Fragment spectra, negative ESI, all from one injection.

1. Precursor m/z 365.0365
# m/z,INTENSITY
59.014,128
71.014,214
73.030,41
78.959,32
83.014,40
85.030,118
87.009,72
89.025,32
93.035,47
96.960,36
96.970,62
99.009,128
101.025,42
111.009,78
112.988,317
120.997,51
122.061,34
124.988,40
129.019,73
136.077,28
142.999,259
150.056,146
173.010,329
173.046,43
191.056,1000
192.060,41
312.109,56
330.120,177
Low-mass fragments fit 173.010 C6H5O6-, 142.999 C5H3O5-, 111.009 C5H3O3-, 99.009 C4H3O3-, 87.009 C3H3O3-, 85.030 C4H5O2-, 71.014 C3H3O2-, 59.014 C2H3O2-. No formula scored well. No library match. Collision energy 27.5.

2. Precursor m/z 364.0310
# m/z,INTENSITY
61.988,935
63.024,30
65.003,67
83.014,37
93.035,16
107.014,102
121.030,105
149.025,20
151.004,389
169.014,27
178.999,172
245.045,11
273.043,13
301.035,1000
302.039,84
Tentative formulas, best first: C15H10NO10-, score 0.90. If C15H10NO10-: assigned ions: 121.030 C7H5O2-, 65.003 C4HO-. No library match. Collision energy 27.5.

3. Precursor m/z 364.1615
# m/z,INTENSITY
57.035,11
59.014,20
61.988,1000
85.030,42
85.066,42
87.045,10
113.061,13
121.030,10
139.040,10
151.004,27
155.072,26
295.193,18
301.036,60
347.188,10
Tentative formulas, best first: C15H26NO9-, score 0.86; C16H30NO4S2-, score 0.11. If C15H26NO9-: assigned ions: 85.066 C5H9O-, 85.030 C4H5O2-. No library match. Collision energy 27.5.

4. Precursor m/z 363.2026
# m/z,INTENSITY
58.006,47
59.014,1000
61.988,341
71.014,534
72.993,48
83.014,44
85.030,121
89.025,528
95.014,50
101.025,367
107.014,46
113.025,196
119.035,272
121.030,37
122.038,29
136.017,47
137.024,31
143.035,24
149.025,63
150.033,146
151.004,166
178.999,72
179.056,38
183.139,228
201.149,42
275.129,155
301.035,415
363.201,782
Precursor loses C6H12O6 to 183.139. Tentative formulas, best first: C17H31O8-, score 0.73. If C17H31O8-: peaks explained: 275.129 C16H19O4-, 201.149 C11H21O3-, 183.139 C11H19O2-, 149.025 C8H5O3-, 119.035 C4H7O4-, 113.025 C5H5O3-, 101.025 C4H5O3-, 95.014 C5H3O2-, 89.025 C3H5O3-, 85.030 C4H5O2-, 83.014 C4H3O2-, 72.993 C2HO3-, 71.014 C3H3O2-, 59.014 C2H3O2-. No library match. Collision energy 27.5.

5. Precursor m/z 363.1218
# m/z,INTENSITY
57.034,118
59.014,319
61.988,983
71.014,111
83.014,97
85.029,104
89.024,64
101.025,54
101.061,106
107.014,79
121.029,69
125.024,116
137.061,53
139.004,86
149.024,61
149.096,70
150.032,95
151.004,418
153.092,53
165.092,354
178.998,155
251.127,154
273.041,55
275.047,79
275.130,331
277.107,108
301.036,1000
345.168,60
Low-mass fragments fit 125.024 C6H5O3-, 101.061 C5H9O2-, 101.025 C4H5O3-, 89.024 C3H5O3-, 85.029 C4H5O2-, 83.014 C4H3O2-, 71.014 C3H3O2-, 59.014 C2H3O2-, 57.034 C3H5O-. No formula scored well. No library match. Collision energy 27.5.

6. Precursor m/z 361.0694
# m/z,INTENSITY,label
59.014,199,C2H3O2-
61.988,80,
71.014,89,C3H3O2-
73.030,37,
74.991,30,
75.009,39,
85.030,43,C4H5O2-
87.009,27,
89.025,64,C3H5O3-
101.025,53,C4H5O3-
110.024,27,
111.009,40,C5H3O3-
113.025,26,
119.050,706,C8H7O-
137.025,165,C7H5O3-
139.040,29,
161.047,35,
163.040,1000,C9H7O3-
164.044,40,
173.046,23,
191.057,135,C7H11O6-
199.097,45,C10H15O4-
229.292,26,
249.062,37,
255.112,27,
299.077,26,
317.115,29,
361.071,31,C15H18ClO8- (precursor)
[M+Cl]- of C15H18O8; a weak lead is O=C(O)C=Cc1ccccc1OC1OC(CO)C(O)C(O)C1O or something close to it. Collision energy 27.5.
Chance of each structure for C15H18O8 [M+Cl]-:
  65% O=C(O)C=Cc1ccccc1OC1OC(CO)C(O)C(O)C1O
  8% O=C(O)C=Cc1ccc(OC2OC(CO)C(O)C(O)C2O)cc1
  6% O=C(C=Cc1ccccc1O)OC1OC(CO)C(O)C(O)C1O
  3% Coumaroyl Hexoside, O=C(C=Cc1ccc(O)cc1)OC1OC(CO)C(O)C(O)C1O
  18% not listed

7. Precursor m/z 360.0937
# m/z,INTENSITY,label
59.014,60,C2H3O2-
70.072,10,
108.022,66,
138.020,1000,C6H4NO3-
139.024,39,
[M+CH3COO]- of C12H15NO8; a weak lead is p-Nitrophenyl-alpha-galactopyranoside, O=[N+]([O-])c1ccc(OC2OC(CO)C(O)C(O)C2O)cc1 or something close to it. Collision energy 27.5.
Chance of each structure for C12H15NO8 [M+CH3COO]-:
  52% p-Nitrophenyl-alpha-galactopyranoside, O=[N+]([O-])c1ccc(OC2OC(CO)C(O)C(O)C2O)cc1
  24% O=[N+]([O-])c1ccccc1OC1OC(CO)C(O)C(O)C1O
  24% not listed

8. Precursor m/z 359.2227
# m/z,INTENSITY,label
111.045,26,
125.061,20,
138.032,21,
151.040,31,
163.040,54,C9H7O3-
166.027,84,
177.056,19,
189.019,20,
191.035,32,
207.067,21,
208.074,62,
219.067,77,C12H11O4-
219.102,39,
220.074,40,
221.082,252,C12H13O4-
222.090,146,C12H14O4-•
229.087,46,C14H13O3-
233.082,84,C13H13O4-
234.090,58,
235.098,124,C13H15O4-
247.097,1000,C14H15O4-
248.101,95,
261.150,29,
275.129,74,C16H19O4-
289.145,145,C17H21O4-
290.152,101,C17H22O4-•
303.160,57,C18H23O4-
359.223,784,C22H31O4- (precursor)
[M-H]- of C22H32O4; a weak lead is CC(C)=CCC1=C(O)C(C)(CC=C(C)C)C(=O)C(C(=O)CC(C)C)=C1O or something close to it. Collision energy 27.5.
Chance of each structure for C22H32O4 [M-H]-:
  33% CC(C)=CCC1=C(O)C(C)(CC=C(C)C)C(=O)C(C(=O)CC(C)C)=C1O
  6% COC1(CC=C(C)C)C=C(CC=C(C)C)C(O)=C(C(=O)CC(C)C)C1=O
  5% CCCC(C)C(=O)c1c(O)cc(O)c(CC=C(C)CCC=C(C)C)c1O
  56% not listed

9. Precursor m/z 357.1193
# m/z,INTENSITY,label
59.014,1000,C2H3O2-
69.883,34,
69.887,32,
71.014,141,C3H3O2-
85.030,69,C4H5O2-
89.024,78,C3H5O3-
91.055,187,C7H7-
95.014,22,
101.025,71,C4H5O3-
113.025,145,C5H5O3-
115.056,31,
117.035,76,C8H5O-
119.035,50,C4H7O4-
131.051,28,
135.045,452,C8H7O2-
136.049,25,
149.061,53,C9H9O2-
151.077,97,C9H11O2-
159.045,355,C10H7O2-
161.046,29,
177.056,71,C10H9O3-
180.043,47,
189.056,110,C11H9O3-
195.066,75,C10H11O4-
201.056,22,
221.046,41,C11H9O5-
321.062,35,
357.120,51,C16H21O9- (precursor)
[M+CH3COO]- of C14H18O7; probably O=C(Cc1ccccc1)OC1C(O)OC(CO)C(O)C1O or a near isomer. Collision energy 27.5.
Chance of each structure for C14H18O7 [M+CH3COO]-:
  76% O=C(Cc1ccccc1)OC1C(O)OC(CO)C(O)C1O
  24% not listed

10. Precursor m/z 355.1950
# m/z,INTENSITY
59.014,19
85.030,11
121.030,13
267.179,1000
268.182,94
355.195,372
Tentative formulas, best first: C19H31O4S-, score 0.11. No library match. Collision energy 27.5.

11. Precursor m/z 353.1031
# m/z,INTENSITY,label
59.014,25,C2H3O2-
85.030,30,C4H5O2-
93.035,16,
107.050,17,
125.061,22,C7H9O2-
135.046,90,C8H7O2-
157.087,18,
161.025,15,
179.035,76,C9H7O4-
183.013,18,
191.056,539,
192.060,25,
208.075,16,
255.030,164,
267.030,187,
268.034,26,
269.045,47,C15H9O5-
270.054,30,
277.145,74,
281.046,21,
295.062,18,
298.048,23,
302.043,45,
310.085,109,C18H14O5-•
311.088,15,
325.108,75,C19H17O5-
330.038,49,
353.103,1000,C20H17O6- (precursor)
C20H17O6-; most likely C20H18O6 as [M-H]-. No structure assigned. Collision energy 27.5.
Chance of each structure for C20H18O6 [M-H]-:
  17% CC(C)=CCc1c(O)cc2oc(-c3ccc(O)cc3)c(O)c(=O)c2c1O
  83% not listed

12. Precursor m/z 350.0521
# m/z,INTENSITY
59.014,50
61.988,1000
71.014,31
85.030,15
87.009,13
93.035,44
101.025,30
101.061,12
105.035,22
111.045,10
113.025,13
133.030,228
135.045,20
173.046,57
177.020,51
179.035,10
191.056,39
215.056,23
Tentative formulas, best first: C15H12NO9-, score 0.85. If C15H12NO9-: main product ions: 177.020 C9H5O4-, 133.030 C8H5O2-, 93.035 C6H5O-, 59.014 C2H3O2-. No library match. Collision energy 27.5.

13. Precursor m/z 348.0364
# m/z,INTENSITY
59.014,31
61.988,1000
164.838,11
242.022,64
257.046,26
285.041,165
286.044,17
Tentative formulas, best first: C15H10NO9-, score 0.89. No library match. Collision energy 27.5.

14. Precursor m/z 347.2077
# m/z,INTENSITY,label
59.014,1000,C2H3O2-
60.017,11,
61.988,67,
213.149,23,
285.041,10,
Best ion formula, uncertain: C17H31O7-. Collision energy 27.5.

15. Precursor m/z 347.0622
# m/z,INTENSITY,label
57.034,39,
59.014,38,
71.014,194,C3H3O2-
73.029,176,C3H5O2-
81.035,17,
83.014,34,
83.050,66,C5H7O-
85.030,73,C4H5O2-
87.009,16,
93.035,424,C6H5O-
94.038,16,
99.009,240,C4H3O3-
99.045,60,C5H7O2-
111.009,78,C5H3O3-
111.045,169,C6H7O2-
112.988,509,C4HO4-
115.004,21,
124.988,38,
129.020,64,C5H5O4-
137.025,142,C7H5O3-
142.999,624,C5H3O5-
143.035,38,
144.002,18,
145.014,30,
155.035,84,C7H7O4-
173.009,410,C6H5O6-
173.046,1000,C7H9O5-
174.049,54,
Best ion formula, uncertain: C13H15O11-. Collision energy 27.5.

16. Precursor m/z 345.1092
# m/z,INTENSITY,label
57.034,30,
59.014,21,
69.035,83,C4H5O-
71.050,20,
111.082,23,
121.030,17,
132.046,21,
139.113,128,
160.040,16,
161.048,38,
162.057,25,
165.056,14,
173.046,14,
183.103,778,
184.106,39,
186.093,13,
191.056,20,
193.039,32,
214.088,167,C13H12NO2-
215.083,21,
229.099,15,
240.103,54,C15H14NO2-
241.062,75,C13H9N2O3-
242.069,22,
257.093,1000,C14H13N2O3-
258.096,85,
283.109,197,C16H15N2O3-
284.112,18,
Best ion formula, uncertain: C17H17N2O6-. Collision energy 27.5.

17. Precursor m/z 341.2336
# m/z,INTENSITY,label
59.014,104,C2H3O2-
69.035,25,C4H5O-
71.014,67,C3H3O2-
83.050,18,C5H7O-
84.022,14,
85.030,17,C4H5O2-
89.025,78,C3H5O3-
97.066,104,C6H9O-
101.024,31,C4H5O3-
113.025,25,C5H5O3-
119.035,29,C4H7O4-
125.097,15,C8H13O-
161.045,15,C6H9O5-
171.103,66,C9H15O3-
179.057,34,
193.124,163,C12H17O2-
194.128,12,
211.134,44,C12H19O3-
221.119,15,
225.150,217,C13H21O3-
226.153,20,
242.022,15,
243.029,13,
243.160,87,C13H23O4-
253.164,93,
267.030,128,
268.033,17,
341.233,1000,C19H33O5- (precursor)
Tentatively the lipid FA 18:2;O3 methyl ester (C19H34O5, [M-H]-). Collision energy 27.5.

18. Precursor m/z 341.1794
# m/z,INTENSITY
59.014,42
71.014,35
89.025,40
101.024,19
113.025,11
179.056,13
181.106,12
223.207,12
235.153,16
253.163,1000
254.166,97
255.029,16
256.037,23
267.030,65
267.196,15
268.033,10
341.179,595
Tentative formulas, best first: C18H29O4S-, score 0.10. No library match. Collision energy 27.5.

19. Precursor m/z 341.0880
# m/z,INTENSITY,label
59.014,40,C2H3O2-
70.042,16,
71.014,28,
89.024,39,
93.035,10,
101.025,13,
107.051,10,
113.025,12,
119.036,12,
134.038,22,
135.045,905,C8H7O2-
136.049,51,
137.025,10,
167.036,12,
173.046,34,
179.035,1000,C9H7O4-
180.039,58,
341.087,146,C15H17O9- (precursor)
[M-H]- of C15H18O9; probably Caffeic acid 3-glucoside, O=C(O)C=Cc1ccc(O)c(OC2OC(CO)C(O)C(O)C2O)c1 or a near isomer. Class: Organooxygen compounds. Collision energy 27.5.
Chance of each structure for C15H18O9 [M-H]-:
  10% Glucocaffeic acid, O=C(O)C=Cc1ccc(OC2OC(CO)C(O)C(O)C2O)c(O)c1
  10% Caffeic acid hexoside, O=C(C=Cc1ccc(O)c(O)c1)OC1OC(CO)C(O)C(O)C1O
  6% Caffeic acid 3-glucoside, O=C(O)C=Cc1ccc(O)c(OC2OC(CO)C(O)C(O)C2O)c1
  74% not listed

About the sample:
Species named by the depositors: Hypericum longistylum
Instrument: Q Exactive
Data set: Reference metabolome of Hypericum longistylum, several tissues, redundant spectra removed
